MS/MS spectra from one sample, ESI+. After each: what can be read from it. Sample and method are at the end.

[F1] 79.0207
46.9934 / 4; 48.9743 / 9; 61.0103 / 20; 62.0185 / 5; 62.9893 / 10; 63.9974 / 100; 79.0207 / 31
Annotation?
[M+H]+ of C2H6OS, probably Dimethyl sulfoxide, C[S+](C)[O-]. Retention 2.5 min.
Candidates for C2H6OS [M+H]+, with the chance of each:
  Dimethyl sulfoxide, C[S+](C)[O-]: 0.78
  something else: 0.22
Fragment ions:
  79.0207 precursor
  62.9893 CH3OS+ (loss of CH4)
  61.0103 C2H5S+ (loss of H2O)
  48.9743 HOS+ (loss of C2H6)

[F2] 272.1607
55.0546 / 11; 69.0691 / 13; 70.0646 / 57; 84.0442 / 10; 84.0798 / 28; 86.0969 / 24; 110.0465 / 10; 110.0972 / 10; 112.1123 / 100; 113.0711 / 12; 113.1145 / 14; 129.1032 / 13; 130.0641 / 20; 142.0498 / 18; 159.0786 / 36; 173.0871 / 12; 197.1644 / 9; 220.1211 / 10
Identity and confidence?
Tentative composition C12H22N3O4+. Retention 2.5 min.
Fragment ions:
  220.1211 C12H16N2O2+•
  197.1644 C11H21N2O+ (loss of CHNO3)
  159.0786 C9H9N3+•
  142.0498 C6H8NO3+
  129.1032 C6H13N2O+
  113.0711 C5H9N2O+
  112.1123 C7H14N+
  110.0972 C7H12N+
  86.0969 C5H12N+
  84.0442 C4H6NO+
  70.0646 C4H8N+
  69.0691 C5H9+
  55.0546 C4H7+

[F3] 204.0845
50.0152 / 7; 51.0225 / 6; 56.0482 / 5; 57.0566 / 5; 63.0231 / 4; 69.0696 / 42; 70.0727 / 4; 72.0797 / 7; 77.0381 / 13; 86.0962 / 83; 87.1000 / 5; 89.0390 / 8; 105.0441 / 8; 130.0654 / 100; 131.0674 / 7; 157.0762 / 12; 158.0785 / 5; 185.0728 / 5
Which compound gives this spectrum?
Tentative composition C11H11N2O2+. The selected precursor is its M+1 isotope peak. Retention 2.6 min.

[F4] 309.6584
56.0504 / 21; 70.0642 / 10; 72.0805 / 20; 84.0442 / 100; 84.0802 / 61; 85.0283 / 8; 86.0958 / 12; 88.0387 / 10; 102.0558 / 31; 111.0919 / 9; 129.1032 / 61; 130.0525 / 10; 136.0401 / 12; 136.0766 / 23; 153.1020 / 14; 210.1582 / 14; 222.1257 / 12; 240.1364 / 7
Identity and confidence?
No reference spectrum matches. No formula scored well. Low-mass fragments fit 102.0558 C4H8NO2+, 88.0387 C3H6NO2+, 86.0958 C5H12N+, 85.0283 C4H5O2+, 84.0802 C5H10N+, 84.0442 C4H6NO+, 72.0805 C4H10N+, 56.0504 C3H6N+. Retention 2.6 min.

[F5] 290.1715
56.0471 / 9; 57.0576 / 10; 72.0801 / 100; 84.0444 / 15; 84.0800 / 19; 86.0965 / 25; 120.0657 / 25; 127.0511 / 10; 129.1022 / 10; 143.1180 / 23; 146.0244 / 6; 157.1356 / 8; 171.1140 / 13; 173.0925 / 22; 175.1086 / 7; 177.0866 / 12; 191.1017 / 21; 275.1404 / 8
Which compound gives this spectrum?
Likely formula C12H23N3O5 ([M+H]+, ion C12H24N3O5+). Retention 2.6 min.
Candidates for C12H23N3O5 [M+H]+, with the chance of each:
  Val-Thr-Ala, CC(NC(=O)C(NC(=O)C(N)C(C)C)C(C)O)C(=O)O: 0.06
  Val-Ala-Thr, CC(NC(=O)C(N)C(C)C)C(=O)NC(C(=O)O)C(C)O: 0.06
  Ala-Val-Thr, CC(N)C(=O)NC(C(=O)NC(C(=O)O)C(C)O)C(C)C: 0.06
  CC(NC(=O)C(N)C(C)C)C(=O)NC(CCO)C(=O)O (in silico): 0.03
  something else: 0.79
Fragment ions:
  177.0866 C6H13N2O4+
  175.1086 C7H15N2O3+
  173.0925 C7H13N2O3+
  171.1140 C8H15N2O2+
  143.1180 C7H15N2O+
  129.1022 C6H13N2O+
  127.0511 C5H7N2O2+
  120.0657 C4H10NO3+
  86.0965 C5H12N+
  84.0800 C5H10N+
  84.0444 C4H6NO+
  72.0801 C4H10N+

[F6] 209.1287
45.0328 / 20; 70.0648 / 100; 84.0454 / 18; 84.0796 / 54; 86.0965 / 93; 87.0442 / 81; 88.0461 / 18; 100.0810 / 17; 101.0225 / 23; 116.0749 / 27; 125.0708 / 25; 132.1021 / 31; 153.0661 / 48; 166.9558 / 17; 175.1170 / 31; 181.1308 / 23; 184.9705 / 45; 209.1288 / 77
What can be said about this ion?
The ion is C11H17N2O2+. Retention 2.7 min.

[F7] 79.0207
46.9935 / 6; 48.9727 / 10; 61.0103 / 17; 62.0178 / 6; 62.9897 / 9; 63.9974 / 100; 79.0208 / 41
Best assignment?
[M+H]+ of C2H6OS, probably Dimethyl sulfoxide, C[S+](C)[O-]. Retention 2.7 min.
Candidates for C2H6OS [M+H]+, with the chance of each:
  Dimethyl sulfoxide, C[S+](C)[O-]: 0.78
  something else: 0.22
Fragment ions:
  79.0208 precursor
  62.9897 CH3OS+ (loss of CH4)
  61.0103 C2H5S+ (loss of H2O)

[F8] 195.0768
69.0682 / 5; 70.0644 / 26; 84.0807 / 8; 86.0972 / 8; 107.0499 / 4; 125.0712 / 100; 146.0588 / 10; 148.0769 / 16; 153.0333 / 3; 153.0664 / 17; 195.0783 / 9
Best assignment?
Tentatively O=C(O)CC1NC(=O)C2CCCN2C1=O or a related isomer (C9H12N2O4, [M+H-H2O]+). This scan alone may not settle the call. Retention 2.7 min.
Candidates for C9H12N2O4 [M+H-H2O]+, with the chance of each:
  O=C(O)CC1NC(=O)C2CCCN2C1=O: 0.55
  something else: 0.45
Fragment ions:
  195.0783 precursor
  153.0664 C7H9N2O2+ (loss of C2H2O)
  125.0712 C6H9N2O+ (loss of C3H2O2)
  70.0644 C4H8N+

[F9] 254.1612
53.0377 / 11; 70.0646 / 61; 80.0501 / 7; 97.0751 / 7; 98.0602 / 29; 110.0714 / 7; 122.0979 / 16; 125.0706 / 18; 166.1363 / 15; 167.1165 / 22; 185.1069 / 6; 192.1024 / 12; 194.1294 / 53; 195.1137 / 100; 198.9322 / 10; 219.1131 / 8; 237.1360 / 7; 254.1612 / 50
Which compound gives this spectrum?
Tentatively Verpacamide A, NC(N)=NCCCC1NC(=O)C2CCCN2C1=O or a related isomer (C11H19N5O2, [M+H]+). Retention 2.7 min.
Candidates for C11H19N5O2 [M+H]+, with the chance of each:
  Verpacamide A, NC(N)=NCCCC1NC(=O)C2CCCN2C1=O: 0.51
  something else: 0.49
Fragment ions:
  254.1612 precursor
  237.1360 C11H17N4O2+ (loss of NH3)
  195.1137 C10H15N2O2+ (loss of CH5N3)
  194.1294 C10H16N3O+ (loss of CH4N2O)
  167.1165 C7H13N5+•
  125.0706 C6H9N2O+
  110.0714 C5H8N3+
  98.0602 C5H8NO+
  80.0501 C5H6N+
  70.0646 C4H8N+

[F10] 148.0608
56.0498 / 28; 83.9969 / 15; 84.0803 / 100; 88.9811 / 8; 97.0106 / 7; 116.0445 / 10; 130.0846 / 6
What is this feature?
The ion is C5H10NO4+. Retention 2.7 min.

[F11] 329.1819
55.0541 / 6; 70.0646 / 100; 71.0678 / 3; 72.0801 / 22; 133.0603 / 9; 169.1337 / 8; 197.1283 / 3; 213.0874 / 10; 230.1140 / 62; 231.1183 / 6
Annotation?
Tentatively Val-Pro-Asn, CC(C)C(N)C(=O)N1CCCC1C(=O)NC(CC(N)=O)C(=O)O or a related isomer (C14H24N4O5, [M+H]+). Retention 2.8 min.
Candidates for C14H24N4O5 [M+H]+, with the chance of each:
  Val-Pro-Asn, CC(C)C(N)C(=O)N1CCCC1C(=O)NC(CC(N)=O)C(=O)O: 0.52
  something else: 0.48
Fragment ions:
  230.1140 C9H16N3O4+ (loss of C5H9NO)
  213.0874 C9H13N2O4+
  169.1337 C9H17N2O+
  133.0603 C4H9N2O3+
  72.0801 C4H10N+
  70.0646 C4H8N+
  55.0541 C4H7+

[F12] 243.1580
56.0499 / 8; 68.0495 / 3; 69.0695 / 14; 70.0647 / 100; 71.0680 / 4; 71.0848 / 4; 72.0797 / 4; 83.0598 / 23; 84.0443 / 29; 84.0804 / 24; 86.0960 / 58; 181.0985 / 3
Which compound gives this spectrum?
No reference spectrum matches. No formula scored well. Low-mass fragments fit 86.0960 C5H12N+, 84.0804 C5H10N+, 83.0598 C4H7N2+, 70.0647 C4H8N+, 69.0695 C5H9+, 56.0499 C3H6N+. Retention 2.8 min.

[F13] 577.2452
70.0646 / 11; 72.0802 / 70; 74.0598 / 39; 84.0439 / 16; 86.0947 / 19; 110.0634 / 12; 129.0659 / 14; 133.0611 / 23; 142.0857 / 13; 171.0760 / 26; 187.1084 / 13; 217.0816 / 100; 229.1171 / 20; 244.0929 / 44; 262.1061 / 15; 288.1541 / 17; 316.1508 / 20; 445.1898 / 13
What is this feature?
Likely formula C22H36N6O12 ([M+H]+, ion C22H37N6O12+). Retention 2.8 min.
Candidates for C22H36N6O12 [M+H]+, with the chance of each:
  CC(C)C(NC(=O)C(CC(=O)O)NC(=O)C(N)C(C)O)C(=O)NC(CCC(=O)O)C(=O)NC(CC(N)=O)C(=O)O (in silico): 0.10
  something else: 0.90
Fragment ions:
  445.1898 C13H29N6O11+
  316.1508 C13H22N3O6+
  288.1541 C10H20N6O4+•
  244.0929 C9H14N3O5+
  229.1171 C8H15N5O3+•
  217.0816 C8H13N2O5+
  187.1084 C8H15N2O3+
  171.0760 C7H11N2O3+
  142.0857 C7H12NO2+
  133.0611 C4H9N2O3+
  129.0659 C5H9N2O2+
  84.0439 C4H6NO+
  74.0598 C3H8NO+
  72.0802 C4H10N+
  70.0646 C4H8N+

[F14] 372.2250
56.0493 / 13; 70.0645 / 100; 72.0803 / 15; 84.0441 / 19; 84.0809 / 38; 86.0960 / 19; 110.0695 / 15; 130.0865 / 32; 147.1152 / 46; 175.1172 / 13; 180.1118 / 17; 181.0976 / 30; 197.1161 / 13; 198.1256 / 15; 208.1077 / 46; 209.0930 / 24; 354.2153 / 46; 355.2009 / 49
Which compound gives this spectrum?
Likely formula C16H29N5O5 ([M+H]+, ion C16H30N5O5+). Retention 2.9 min.
Candidates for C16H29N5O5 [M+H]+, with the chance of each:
  prolylglutaminyllysine, NCCCCC(NC(=O)C(CCC(N)=O)NC(=O)C1CCCN1)C(=O)O: 0.14
  Pro-Lys-Gln, NCCCCC(NC(=O)C1CCCN1)C(=O)NC(CCC(N)=O)C(=O)O: 0.03
  something else: 0.83
Fragment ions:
  354.2153 C16H28N5O4+ (loss of H2O)
  209.0930 C10H13N2O3+
  208.1077 C10H14N3O2+
  197.1161 C9H15N3O2+•
  181.0976 C9H13N2O2+
  130.0865 C6H12NO2+
  86.0960 C5H12N+
  84.0809 C5H10N+
  84.0441 C4H6NO+
  72.0803 C4H10N+
  70.0645 C4H8N+
  56.0493 C3H6N+

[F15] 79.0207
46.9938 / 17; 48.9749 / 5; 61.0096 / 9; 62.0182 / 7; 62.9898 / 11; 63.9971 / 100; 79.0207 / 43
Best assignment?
[M+H]+ of C2H6OS, probably Dimethyl sulfoxide, C[S+](C)[O-]. Retention 2.9 min.
Candidates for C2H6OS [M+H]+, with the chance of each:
  Dimethyl sulfoxide, C[S+](C)[O-]: 0.78
  something else: 0.22
Fragment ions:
  79.0207 precursor
  62.9898 CH3OS+ (loss of CH4)
  48.9749 HOS+ (loss of C2H6)

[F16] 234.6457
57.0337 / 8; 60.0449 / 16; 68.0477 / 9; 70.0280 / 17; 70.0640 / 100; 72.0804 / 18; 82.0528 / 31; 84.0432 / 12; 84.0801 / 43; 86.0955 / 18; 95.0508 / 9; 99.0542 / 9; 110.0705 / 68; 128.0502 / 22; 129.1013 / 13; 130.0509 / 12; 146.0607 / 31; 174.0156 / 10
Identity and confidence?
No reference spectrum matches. No formula scored well. Retention 2.9 min.

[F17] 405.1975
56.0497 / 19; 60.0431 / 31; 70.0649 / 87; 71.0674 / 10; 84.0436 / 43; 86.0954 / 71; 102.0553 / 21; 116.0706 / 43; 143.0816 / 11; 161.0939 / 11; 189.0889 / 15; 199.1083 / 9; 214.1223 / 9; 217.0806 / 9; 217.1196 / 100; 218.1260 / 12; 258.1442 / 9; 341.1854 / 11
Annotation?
Tentative composition C16H29N4O8+. Retention 2.9 min.
Candidates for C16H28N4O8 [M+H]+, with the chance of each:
  DOTA, O=C(O)CN1CCN(CC(=O)O)CCN(CC(=O)O)CCN(CC(=O)O)CC1: 0.30
  CC(O)C(NC(=O)C1CCCN1C(=O)C(NC(=O)C(N)CO)C(C)O)C(=O)O (in silico): 0.03
  something else: 0.67
Fragment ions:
  258.1442 C11H20N3O4+
  217.1196 C9H17N2O4+
  214.1223 C14H16NO+
  199.1083 C9H15N2O3+
  143.0816 C6H11N2O2+
  116.0706 C5H10NO2+
  102.0553 C4H8NO2+
  70.0649 C4H8N+
  56.0497 C3H6N+

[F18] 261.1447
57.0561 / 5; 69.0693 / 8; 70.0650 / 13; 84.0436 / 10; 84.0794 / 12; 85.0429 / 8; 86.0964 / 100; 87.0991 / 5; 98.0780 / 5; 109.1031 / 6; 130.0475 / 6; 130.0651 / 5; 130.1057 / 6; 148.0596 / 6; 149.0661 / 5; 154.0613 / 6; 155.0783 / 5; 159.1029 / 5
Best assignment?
Likely formula C11H20N2O5 ([M+H]+, ion C11H21N2O5+). Retention 3.0 min.
Fragment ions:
  130.0651 C9H8N+
  86.0964 C5H12N+
  84.0436 C4H6NO+
  70.0650 C4H8N+
  69.0693 C5H9+

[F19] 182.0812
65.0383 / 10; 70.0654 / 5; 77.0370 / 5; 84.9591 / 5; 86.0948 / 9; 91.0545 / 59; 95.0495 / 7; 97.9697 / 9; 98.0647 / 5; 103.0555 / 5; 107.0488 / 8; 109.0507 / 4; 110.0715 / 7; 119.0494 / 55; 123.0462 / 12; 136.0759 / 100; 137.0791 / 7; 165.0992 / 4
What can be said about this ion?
Likely Tyrosine, NC(Cc1ccc(O)cc1)C(=O)O or a close isomer (C9H11NO3, [M+H]+). Retention 3.0 min.
Candidates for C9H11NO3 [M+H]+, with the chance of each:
  Tyrosine, NC(Cc1ccc(O)cc1)C(=O)O: 0.43
  something else: 0.57
Fragment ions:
  136.0759 C8H10NO+ (loss of CH2O2)
  119.0494 C8H7O+ (loss of CH5NO2)
  107.0488 C7H7O+ (loss of C2H5NO2)
  95.0495 C6H7O+ (loss of C3H5NO2)
  91.0545 C7H7+ (loss of C2H5NO3)
  70.0654 C4H8N+
  65.0383 C5H5+

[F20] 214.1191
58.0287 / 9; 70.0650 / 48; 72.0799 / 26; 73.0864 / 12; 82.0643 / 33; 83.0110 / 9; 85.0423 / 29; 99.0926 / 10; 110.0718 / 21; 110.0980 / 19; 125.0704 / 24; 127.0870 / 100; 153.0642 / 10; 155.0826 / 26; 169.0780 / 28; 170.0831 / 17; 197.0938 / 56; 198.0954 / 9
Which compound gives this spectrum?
Likely formula C9H15N3O3 ([M+H]+, ion C9H16N3O3+). This scan alone may not settle the call. Retention 3.0 min.
Candidates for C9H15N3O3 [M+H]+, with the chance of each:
  2-[(2S,5S)-3,6-dioxo-5-propan-2-ylpiperazin-2-yl]acetamide, CC(C)C1NC(=O)C(CC(N)=O)NC1=O (in silico): 0.17
  something else: 0.83
Fragment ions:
  155.0826 C7H11N2O2+ (loss of C2H5NO)
  127.0870 C6H11N2O+ (loss of C3H5NO2)
  125.0704 C6H9N2O+ (loss of C3H7NO2)
  110.0718 C5H8N3+
  99.0926 C5H11N2+
  82.0643 C5H8N+
  72.0799 C4H10N+
  70.0650 C4H8N+
  58.0287 C2H4NO+

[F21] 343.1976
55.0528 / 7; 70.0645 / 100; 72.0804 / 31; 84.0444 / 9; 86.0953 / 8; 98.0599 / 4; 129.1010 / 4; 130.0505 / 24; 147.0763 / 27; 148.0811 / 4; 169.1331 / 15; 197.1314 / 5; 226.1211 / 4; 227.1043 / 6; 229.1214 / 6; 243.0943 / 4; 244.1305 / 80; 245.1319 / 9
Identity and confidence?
Tentatively Val-Pro-Gln, CC(C)C(N)C(=O)N1CCCC1C(=O)NC(CCC(N)=O)C(=O)O or a related isomer (C15H26N4O5, [M+H]+). Retention 3.1 min.
Candidates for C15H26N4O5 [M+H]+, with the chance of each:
  Val-Pro-Gln, CC(C)C(N)C(=O)N1CCCC1C(=O)NC(CCC(N)=O)C(=O)O: 0.58
  something else: 0.42
Fragment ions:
  244.1305 C10H18N3O4+ (loss of C5H9NO)
  169.1331 C9H17N2O+
  147.0763 C5H11N2O3+
  130.0505 C5H8NO3+
  84.0444 C4H6NO+
  72.0804 C4H10N+
  70.0645 C4H8N+

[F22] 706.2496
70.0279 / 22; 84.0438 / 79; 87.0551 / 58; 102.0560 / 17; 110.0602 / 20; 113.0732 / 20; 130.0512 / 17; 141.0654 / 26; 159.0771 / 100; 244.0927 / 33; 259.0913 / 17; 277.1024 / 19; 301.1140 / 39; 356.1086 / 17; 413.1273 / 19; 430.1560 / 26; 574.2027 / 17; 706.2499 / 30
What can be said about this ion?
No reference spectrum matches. No formula scored well. Low-mass fragments fit 159.0771 C6H11N2O3+, 141.0654 C6H9N2O2+, 110.0602 C6H8NO+, 87.0551 C3H7N2O+, 84.0438 C4H6NO+. Retention 3.1 min.

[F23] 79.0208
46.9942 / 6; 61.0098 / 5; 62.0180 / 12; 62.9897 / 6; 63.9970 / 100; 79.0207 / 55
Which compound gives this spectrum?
[M+H]+ of C2H6OS, probably Dimethyl sulfoxide, C[S+](C)[O-]. Retention 3.1 min.
Candidates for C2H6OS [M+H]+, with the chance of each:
  Dimethyl sulfoxide, C[S+](C)[O-]: 0.78
  something else: 0.22
Fragment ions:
  79.0207 precursor
  62.9897 CH3OS+ (loss of CH4)
  61.0098 C2H5S+ (loss of H2O)
  46.9942 CH3S+ (loss of CH4O)

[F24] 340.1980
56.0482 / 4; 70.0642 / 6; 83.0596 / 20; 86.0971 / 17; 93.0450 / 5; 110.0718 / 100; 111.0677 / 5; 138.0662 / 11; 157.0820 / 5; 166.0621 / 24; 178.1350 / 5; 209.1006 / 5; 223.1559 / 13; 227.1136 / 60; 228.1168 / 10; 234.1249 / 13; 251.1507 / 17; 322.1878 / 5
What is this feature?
Tentatively CCC(C)C(N)C(=O)NC(Cc1cnc[nH]1)C(=O)NC(C)C(=O)O or a related isomer (C15H25N5O4, [M+H]+). Retention 3.1 min.
Candidates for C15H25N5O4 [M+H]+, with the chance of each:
  CCC(C)C(N)C(=O)NC(Cc1cnc[nH]1)C(=O)NC(C)C(=O)O: 0.46
  CC(C)CC(N)C(=O)NC(Cc1cnc[nH]1)C(=O)NC(C)C(=O)O: 0.04
  something else: 0.50
Fragment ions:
  322.1878 C15H24N5O3+ (loss of H2O)
  251.1507 C12H19N4O2+ (loss of C3H7NO2)
  234.1249 C12H16N3O2+
  227.1136 C9H15N4O3+
  223.1559 C11H19N4O+
  178.1350 C10H16N3+
  166.0621 C7H8N3O2+
  138.0662 C6H8N3O+
  110.0718 C5H8N3+
  93.0450 C5H5N2+
  86.0971 C5H12N+
  83.0596 C4H7N2+

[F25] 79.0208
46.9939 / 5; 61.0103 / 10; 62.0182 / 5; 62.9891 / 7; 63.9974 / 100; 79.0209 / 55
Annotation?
[M+H]+ of C2H6OS, probably Dimethyl sulfoxide, C[S+](C)[O-]. Retention 3.1 min.
Candidates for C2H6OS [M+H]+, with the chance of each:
  Dimethyl sulfoxide, C[S+](C)[O-]: 0.78
  something else: 0.22
Fragment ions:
  79.0209 precursor
  62.9891 CH3OS+ (loss of CH4)
  61.0103 C2H5S+ (loss of H2O)

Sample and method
Species: Pseudomonas aeruginosa
Instrument: timsTOF Pro
Study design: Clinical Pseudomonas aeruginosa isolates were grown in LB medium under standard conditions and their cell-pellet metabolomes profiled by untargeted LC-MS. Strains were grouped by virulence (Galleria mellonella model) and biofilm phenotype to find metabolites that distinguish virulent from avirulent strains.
Sample: time: grown to OD600 about 2; strain: isolate F1864; method: reversed-phase C18 LC-MS, ESI positive, timsTOF Pro; material: bacterial cell pellet; medium: LB medium; extract: methanol
Title: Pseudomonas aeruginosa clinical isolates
